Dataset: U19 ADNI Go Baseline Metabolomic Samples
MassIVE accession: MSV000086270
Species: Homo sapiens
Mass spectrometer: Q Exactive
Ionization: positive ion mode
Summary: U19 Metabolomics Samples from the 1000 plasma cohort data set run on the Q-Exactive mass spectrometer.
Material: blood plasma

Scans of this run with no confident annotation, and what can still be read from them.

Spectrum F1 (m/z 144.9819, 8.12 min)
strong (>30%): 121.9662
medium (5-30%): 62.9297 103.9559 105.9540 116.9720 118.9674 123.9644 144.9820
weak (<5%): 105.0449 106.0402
Likely inorganic or metal-containing ion.

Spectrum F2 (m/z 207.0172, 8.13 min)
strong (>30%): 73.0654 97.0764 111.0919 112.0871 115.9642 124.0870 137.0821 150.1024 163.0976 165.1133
Likely inorganic or metal-containing ion. This scan alone may not settle the call.

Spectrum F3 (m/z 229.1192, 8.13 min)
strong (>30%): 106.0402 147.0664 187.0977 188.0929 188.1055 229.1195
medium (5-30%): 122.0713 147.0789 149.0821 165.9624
Best ion formula, uncertain: C11H13N6+. This spectrum alone may not be enough to confirm it.
Peak formulas, by exact mass: 106.0402 C5H4N3+ loss of C6H9N3; 122.0713 C6H8N3+ loss of C5H5N3; 147.0664 C7H7N4+ loss of C4H6N2; 147.0789 C8H9N3+•; 149.0821 C7H9N4+ loss of C4H4N2; 187.0977 C10H11N4+ loss of CH2N2; 188.0929 C9H10N5+ loss of C2H3N; 188.1055 C10H12N4+•; 229.1195 C11H13N6+ (precursor)
